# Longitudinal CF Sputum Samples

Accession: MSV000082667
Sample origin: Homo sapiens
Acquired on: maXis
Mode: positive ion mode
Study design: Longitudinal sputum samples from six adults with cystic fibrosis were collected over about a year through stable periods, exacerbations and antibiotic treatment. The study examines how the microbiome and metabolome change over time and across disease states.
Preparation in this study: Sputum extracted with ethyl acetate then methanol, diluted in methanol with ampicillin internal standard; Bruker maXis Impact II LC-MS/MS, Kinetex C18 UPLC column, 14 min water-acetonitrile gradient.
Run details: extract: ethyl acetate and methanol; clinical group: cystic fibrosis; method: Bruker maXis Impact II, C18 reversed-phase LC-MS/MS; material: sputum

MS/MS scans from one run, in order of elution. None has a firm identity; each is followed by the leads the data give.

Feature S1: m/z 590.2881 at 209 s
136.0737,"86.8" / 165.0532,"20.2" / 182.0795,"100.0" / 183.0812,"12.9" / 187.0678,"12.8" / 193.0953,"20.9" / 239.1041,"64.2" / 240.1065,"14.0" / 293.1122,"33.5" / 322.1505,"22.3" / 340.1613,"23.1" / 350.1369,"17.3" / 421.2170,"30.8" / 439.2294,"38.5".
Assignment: No confident match or formula.

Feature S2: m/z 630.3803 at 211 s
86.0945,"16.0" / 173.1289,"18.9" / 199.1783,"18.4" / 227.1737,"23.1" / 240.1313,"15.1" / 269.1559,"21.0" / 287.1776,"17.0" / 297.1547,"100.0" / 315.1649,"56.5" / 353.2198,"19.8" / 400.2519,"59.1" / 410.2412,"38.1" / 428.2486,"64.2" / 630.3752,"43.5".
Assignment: Tentative composition C28H52N7O9+.
Candidates for C28H51N7O9 [M+H]+, with the chance of each: 0.11 CCC(C)C(NC(=O)CNC(=O)C(N)CO)C(=O)NC(C)C(=O)NC(C(=O)NC(C)C(=O)NC(CC(C)C)C(=O)O)C(C)C | 0.08 CCC(C)C(NC(=O)C(CC(C)C)NC(=O)C(CO)NC(=O)C(N)CC(N)=O)C(=O)NC(C(=O)NC(C)C(=O)O)C(C)CC (in silico) | 0.81 other
Peak assignments: 199.1783 C11H23N2O+ | 227.1737 C12H23N2O2+ | 269.1559 C7H21N6O5+ | 287.1776 C22H23+ | 297.1547 C13H21N4O4+ | 315.1649 C13H23N4O5+ | 428.2486 C19H34N5O6+ | 630.3752 C28H52N7O9+ precursor

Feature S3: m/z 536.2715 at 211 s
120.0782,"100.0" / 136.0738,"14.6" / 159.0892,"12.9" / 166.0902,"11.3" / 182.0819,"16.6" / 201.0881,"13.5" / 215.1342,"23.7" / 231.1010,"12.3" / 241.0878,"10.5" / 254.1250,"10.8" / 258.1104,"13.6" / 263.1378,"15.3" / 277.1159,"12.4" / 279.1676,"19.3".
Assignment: Tentative composition C25H38N5O8+. This scan alone may not settle the call.
Peak assignments: 182.0819 C12H10N2+• | 201.0881 C11H11N3O+• | 231.1010 C14H15O3+ | 254.1250 C12H18N2O4+• | 258.1104 C15H16NO3+ | 263.1378 C14H19N2O3+ | 277.1159 C14H17N2O4+ | 279.1676 C15H23N2O3+

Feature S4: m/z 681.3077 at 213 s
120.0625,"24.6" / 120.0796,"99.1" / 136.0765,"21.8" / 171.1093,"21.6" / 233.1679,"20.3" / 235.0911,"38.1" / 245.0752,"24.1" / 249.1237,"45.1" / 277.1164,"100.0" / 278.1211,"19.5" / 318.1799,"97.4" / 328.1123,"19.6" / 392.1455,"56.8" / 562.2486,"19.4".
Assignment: Tentative composition C30H45N6O12+.
Peak assignments: 120.0796 C8H10N+ | 249.1237 C16H15N3+• | 318.1799 C17H24N3O3+ | 328.1123 C13H18N3O7+ | 562.2486 C26H36N5O9+

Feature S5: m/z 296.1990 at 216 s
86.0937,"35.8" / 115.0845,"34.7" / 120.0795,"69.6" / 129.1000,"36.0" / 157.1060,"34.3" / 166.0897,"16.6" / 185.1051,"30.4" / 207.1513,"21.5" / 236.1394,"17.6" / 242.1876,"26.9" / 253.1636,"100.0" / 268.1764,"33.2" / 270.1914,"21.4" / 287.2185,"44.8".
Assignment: Small ions: 120.0795 C8H10N+. Possible markers: 120.0795 (phenylalanine immonium).

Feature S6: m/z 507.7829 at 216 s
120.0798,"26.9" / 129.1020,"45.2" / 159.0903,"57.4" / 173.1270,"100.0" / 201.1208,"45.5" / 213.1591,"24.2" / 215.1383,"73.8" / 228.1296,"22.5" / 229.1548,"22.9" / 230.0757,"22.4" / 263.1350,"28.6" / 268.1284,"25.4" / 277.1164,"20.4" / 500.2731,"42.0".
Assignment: Small ions: 159.0903 C10H11N2+, 129.1020 C6H13N2O+, 120.0798 C8H10N+. Possible markers: 159.0903 (tryptophan immonium), 120.0798 (phenylalanine immonium).

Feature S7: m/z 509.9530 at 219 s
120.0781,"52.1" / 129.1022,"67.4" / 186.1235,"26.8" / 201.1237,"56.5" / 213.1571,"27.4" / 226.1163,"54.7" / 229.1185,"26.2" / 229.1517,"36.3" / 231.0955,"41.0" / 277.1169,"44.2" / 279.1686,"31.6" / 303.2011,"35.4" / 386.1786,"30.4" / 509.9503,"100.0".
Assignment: Small ions: 129.1022 C6H13N2O+.

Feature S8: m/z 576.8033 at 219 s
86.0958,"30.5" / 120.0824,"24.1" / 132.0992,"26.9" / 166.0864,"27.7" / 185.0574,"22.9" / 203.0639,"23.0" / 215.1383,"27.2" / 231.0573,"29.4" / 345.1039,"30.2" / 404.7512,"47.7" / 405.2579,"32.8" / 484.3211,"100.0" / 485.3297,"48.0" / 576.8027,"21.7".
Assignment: Small ions: 86.0958 C5H12N+. Possible markers: 86.0958 (leucine or isoleucine immonium).

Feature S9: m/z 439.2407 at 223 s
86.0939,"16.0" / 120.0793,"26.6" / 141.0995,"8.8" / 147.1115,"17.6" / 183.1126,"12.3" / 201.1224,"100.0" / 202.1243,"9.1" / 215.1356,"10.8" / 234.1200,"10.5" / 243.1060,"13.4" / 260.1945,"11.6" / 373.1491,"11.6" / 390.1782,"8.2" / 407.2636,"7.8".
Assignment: Tentative composition C22H35N2O7+. This scan alone may not settle the call.
Peak assignments: 120.0793 C8H10N+ | 147.1115 C6H15N2O2+ | 183.1126 C9H15N2O2+ | 201.1224 C9H17N2O3+

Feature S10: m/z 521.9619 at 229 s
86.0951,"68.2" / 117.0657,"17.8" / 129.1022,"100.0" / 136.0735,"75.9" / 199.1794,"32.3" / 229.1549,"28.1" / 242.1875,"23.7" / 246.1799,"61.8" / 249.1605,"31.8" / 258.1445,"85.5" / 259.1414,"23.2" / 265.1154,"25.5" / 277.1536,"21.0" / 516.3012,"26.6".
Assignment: Small ions: 129.1022 C6H13N2O+, 86.0951 C5H12N+. Possible markers: 86.0951 (leucine or isoleucine immonium).

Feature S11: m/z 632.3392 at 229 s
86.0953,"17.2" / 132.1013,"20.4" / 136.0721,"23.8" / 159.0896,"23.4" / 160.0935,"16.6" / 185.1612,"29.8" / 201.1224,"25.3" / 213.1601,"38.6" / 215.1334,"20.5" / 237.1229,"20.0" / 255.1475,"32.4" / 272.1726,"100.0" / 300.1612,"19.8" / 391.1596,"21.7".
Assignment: Tentative composition C30H46N7O8+. This scan alone may not settle the call.
Peak assignments: 86.0953 C5H12N+ | 132.1013 C6H14NO2+ | 159.0896 C10H11N2+ | 201.1224 C9H17N2O3+ | 237.1229 C12H17N2O3+ | 255.1475 C16H19N2O+ | 300.1612 C7H22N7O6+ | 391.1596 C18H23N4O6+

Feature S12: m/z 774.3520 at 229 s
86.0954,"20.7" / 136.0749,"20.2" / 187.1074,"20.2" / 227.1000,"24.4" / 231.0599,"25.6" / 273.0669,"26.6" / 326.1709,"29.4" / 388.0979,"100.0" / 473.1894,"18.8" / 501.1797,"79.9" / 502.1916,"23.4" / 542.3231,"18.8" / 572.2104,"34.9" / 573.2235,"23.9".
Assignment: Small ions: 136.0749 C8H10NO+, 86.0954 C5H12N+. Possible markers: 136.0749 (tyrosine immonium), 86.0954 (leucine or isoleucine immonium).

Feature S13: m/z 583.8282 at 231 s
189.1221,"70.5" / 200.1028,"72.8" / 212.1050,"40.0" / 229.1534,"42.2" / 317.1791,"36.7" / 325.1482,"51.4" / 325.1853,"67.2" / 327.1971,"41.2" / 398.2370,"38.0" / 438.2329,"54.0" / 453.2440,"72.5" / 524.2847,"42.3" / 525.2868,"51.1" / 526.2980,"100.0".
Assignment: Unassigned.

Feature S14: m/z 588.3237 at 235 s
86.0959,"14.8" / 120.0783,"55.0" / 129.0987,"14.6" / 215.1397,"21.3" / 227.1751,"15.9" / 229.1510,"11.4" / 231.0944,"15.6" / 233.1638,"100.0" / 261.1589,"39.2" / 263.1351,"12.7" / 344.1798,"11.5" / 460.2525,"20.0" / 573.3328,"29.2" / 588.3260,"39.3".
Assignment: Small ions: 86.0959 C5H12N+.

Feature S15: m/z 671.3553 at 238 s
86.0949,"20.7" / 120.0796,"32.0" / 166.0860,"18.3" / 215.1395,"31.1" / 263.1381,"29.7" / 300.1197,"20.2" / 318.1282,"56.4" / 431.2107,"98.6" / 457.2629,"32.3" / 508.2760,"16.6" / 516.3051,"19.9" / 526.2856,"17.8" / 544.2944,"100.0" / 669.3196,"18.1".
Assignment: Small ions: 166.0860 C9H12NO2+, 120.0796 C8H10N+, 86.0949 C5H12N+. Possible markers: 120.0796 (phenylalanine immonium), 86.0949 (leucine or isoleucine immonium).

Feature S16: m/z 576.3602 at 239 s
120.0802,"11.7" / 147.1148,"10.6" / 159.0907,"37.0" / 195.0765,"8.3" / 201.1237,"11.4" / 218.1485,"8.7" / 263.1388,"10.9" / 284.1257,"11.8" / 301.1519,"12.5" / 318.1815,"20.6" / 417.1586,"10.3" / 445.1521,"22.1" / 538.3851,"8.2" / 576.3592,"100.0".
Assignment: Small ions: 159.0907 C10H11N2+, 120.0802 C8H10N+. Possible markers: 159.0907 (tryptophan immonium), 120.0802 (phenylalanine immonium).

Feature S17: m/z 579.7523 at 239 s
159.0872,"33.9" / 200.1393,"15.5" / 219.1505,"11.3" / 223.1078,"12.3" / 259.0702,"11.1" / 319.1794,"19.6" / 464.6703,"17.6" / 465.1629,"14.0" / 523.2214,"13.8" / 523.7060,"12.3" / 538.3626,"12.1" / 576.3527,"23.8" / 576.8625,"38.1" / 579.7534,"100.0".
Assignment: Not annotated.

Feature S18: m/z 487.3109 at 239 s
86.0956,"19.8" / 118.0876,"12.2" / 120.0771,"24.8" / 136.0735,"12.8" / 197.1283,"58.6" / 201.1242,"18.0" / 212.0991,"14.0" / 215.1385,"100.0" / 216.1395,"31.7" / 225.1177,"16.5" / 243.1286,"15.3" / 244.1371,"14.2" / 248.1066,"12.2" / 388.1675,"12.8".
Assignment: Ion C23H43N4O7+, likely [M+H]+ of C23H42N4O7; structure open. This scan alone may not settle the call.
Peak assignments: 86.0956 C5H12N+ | 136.0735 C6H8N4+• | 201.1242 C12H15N3+• | 215.1385 C10H19N2O3+ | 225.1177 C6H17N4O5+ | 243.1286 C6H19N4O6+ | 248.1066 C17H14NO+

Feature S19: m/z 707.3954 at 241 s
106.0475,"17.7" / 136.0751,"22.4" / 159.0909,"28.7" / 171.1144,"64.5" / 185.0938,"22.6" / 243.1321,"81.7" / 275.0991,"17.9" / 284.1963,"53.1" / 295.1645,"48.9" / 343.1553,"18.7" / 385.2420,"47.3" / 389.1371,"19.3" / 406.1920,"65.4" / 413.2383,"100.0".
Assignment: Ion C34H55N6O10+, likely [M+H]+ of C34H54N6O10; structure open. This scan alone may not settle the call.
Peak assignments: 136.0751 C8H10NO+ | 159.0909 C10H11N2+ | 243.1321 C11H19N2O4+ | 343.1553 C9H23N6O8+ | 389.1371 C13H21N6O8+

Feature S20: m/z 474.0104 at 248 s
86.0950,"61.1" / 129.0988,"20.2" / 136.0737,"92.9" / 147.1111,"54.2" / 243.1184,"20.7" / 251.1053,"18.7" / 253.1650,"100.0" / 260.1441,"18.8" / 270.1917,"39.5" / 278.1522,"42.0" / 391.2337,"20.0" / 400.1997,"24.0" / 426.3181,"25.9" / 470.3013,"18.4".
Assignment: Small ions: 147.1111 C6H15N2O2+, 86.0950 C5H12N+. Possible markers: 86.0950 (leucine or isoleucine immonium).

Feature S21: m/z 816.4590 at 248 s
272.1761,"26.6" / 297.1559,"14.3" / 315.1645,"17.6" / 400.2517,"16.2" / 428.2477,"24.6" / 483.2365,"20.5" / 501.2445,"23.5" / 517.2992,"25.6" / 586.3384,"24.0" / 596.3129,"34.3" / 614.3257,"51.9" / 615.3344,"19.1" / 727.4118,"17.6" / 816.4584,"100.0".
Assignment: Tentative composition C39H62N9O10+.
Peak assignments: 297.1559 C14H17N8+ | 615.3344 C32H47N4O8+ | 816.4584 C39H62N9O10+ precursor

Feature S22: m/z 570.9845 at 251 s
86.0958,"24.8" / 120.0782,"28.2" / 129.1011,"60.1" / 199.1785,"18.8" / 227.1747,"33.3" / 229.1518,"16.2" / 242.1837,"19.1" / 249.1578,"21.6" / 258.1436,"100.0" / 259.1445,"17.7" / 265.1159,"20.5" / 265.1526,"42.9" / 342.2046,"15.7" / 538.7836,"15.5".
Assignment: Small ions: 86.0958 C5H12N+. Possible markers: 86.0958 (leucine or isoleucine immonium).

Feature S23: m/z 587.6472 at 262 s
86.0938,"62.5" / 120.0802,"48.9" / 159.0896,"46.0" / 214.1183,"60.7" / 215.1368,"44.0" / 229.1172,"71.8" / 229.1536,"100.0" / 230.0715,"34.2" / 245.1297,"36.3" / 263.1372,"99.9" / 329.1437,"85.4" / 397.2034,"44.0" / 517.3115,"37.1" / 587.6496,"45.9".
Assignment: Small ions: 159.0896 C10H11N2+, 120.0802 C8H10N+. Possible markers: 159.0896 (tryptophan immonium), 120.0802 (phenylalanine immonium).

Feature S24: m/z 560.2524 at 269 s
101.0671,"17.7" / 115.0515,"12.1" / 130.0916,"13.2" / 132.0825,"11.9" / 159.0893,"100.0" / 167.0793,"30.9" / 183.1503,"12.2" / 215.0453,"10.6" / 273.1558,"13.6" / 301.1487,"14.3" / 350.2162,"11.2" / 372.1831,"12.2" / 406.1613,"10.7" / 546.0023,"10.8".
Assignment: Tentative composition C27H38N5O6S+.

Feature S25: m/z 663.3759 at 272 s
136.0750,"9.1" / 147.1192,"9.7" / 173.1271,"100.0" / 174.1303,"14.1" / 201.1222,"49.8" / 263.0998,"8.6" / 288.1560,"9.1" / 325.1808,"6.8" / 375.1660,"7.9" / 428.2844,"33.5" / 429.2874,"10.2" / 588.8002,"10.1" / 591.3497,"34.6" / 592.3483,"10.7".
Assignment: Small ions: 136.0750 C8H10NO+.

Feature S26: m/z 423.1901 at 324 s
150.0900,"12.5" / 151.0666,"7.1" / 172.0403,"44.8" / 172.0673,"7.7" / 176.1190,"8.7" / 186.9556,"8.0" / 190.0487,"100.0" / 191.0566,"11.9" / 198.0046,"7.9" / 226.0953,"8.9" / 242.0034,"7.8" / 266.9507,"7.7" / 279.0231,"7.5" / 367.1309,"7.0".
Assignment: Ion C24H27N2O5+, likely [M+H]+ of C24H26N2O5; structure open.
Peak assignments: 150.0900 C9H12NO+ | 190.0487 C10H8NO3+ | 191.0566 C10H9NO3+•

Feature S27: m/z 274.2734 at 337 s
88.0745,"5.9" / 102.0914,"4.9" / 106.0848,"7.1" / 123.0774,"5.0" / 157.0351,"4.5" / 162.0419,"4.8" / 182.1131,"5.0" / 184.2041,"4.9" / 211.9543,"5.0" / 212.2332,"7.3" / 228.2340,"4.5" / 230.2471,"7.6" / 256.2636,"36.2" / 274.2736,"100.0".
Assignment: Ion C16H36NO2+, likely [M+H]+ of C16H35NO2; structure open.

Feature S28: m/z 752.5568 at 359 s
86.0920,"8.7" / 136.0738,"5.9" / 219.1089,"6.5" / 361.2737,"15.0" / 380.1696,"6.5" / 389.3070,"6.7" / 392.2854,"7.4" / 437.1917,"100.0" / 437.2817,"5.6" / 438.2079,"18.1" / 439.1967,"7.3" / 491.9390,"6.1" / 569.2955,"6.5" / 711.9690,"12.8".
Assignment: Tentative composition C43H79NO7P+. This scan alone may not settle the call. Some main peaks are unassigned, so the spectrum may be mixed.

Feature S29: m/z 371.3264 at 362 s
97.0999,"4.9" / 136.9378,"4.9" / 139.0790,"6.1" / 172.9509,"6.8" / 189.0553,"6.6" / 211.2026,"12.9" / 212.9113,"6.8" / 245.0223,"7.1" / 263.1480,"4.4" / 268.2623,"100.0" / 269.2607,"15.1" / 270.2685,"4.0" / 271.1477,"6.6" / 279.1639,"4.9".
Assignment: Ion formula C21H43N2O3+; adduct and structure open. This scan alone may not settle the call.
Peak assignments: 97.0999 C7H13+ | 268.2623 C17H34NO+
